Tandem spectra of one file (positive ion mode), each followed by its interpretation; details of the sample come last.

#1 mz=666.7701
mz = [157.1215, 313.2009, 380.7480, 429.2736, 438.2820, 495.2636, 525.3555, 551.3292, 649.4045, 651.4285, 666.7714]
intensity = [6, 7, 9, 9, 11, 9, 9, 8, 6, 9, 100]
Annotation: Likely inorganic or metal-containing ion. A better scan would help confirm this. RT = 706 s

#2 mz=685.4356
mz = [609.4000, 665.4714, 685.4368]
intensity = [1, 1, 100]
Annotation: Best ion formula, uncertain: C42H63NaO4P+. Another ion of the same compound would help confirm this. RT = 708 s

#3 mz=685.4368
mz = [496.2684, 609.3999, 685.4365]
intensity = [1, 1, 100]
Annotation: Best ion formula, uncertain: C42H63NaO4P+. Another ion of the same compound would help confirm this. RT = 709 s

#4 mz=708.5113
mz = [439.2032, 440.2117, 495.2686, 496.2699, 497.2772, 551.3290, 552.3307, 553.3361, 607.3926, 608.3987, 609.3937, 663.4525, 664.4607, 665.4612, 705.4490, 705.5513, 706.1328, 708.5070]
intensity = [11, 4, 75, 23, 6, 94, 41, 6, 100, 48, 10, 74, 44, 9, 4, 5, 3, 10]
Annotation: Precursor loses C2H7N to 663.4525. Formula candidates: C44H71NO4P+, score 0.10. RT = 710 s

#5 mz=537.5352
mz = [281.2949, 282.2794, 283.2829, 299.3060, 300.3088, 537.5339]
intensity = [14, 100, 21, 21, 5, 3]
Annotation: [M+H]+ of C34H68N2O2; a weak lead is N-[2-(hexadecanoylamino)ethyl]hexadecanamide, CCCCCCCCCCCCCCCC(=O)NCCNC(=O)CCCCCCCCCCCCCCC or something close to it. Class: Fatty Acyls. RT = 718 s.
Chance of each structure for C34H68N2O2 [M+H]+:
N-[2-(hexadecanoylamino)ethyl]hexadecanamide, CCCCCCCCCCCCCCCC(=O)NCCNC(=O)CCCCCCCCCCCCCCC 68%
other 32%
Peak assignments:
m/z 281.2949 C18H37N2+
m/z 282.2794 C18H36NO+
m/z 299.3060 C18H39N2O+
m/z 537.5339 precursor

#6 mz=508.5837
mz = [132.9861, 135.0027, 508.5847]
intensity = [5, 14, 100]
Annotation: Best ion formula, uncertain: C35H74N+. A better scan would help confirm this. RT = 756 s

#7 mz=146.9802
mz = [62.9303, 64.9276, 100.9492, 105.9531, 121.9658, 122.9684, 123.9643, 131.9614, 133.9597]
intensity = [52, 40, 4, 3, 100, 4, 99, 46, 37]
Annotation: Likely inorganic or metal-containing ion. RT = 788 s

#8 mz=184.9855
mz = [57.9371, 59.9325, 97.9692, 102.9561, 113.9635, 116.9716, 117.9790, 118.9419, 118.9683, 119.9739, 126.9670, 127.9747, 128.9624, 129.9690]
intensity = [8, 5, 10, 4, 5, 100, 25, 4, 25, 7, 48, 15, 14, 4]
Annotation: Likely inorganic or metal-containing ion. RT = 794 s

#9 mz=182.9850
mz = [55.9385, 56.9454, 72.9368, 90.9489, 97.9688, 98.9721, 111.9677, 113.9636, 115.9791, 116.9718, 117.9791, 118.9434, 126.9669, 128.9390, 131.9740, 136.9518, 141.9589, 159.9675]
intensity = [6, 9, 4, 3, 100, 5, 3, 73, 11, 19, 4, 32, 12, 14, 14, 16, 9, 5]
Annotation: Likely inorganic or metal-containing ion. RT = 800 s

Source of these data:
Source given for the study: food metagenome
Acquired on: maXis
Run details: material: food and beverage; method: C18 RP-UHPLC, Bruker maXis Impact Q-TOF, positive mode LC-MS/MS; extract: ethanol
Dataset: Global Foodomics dataset 3500
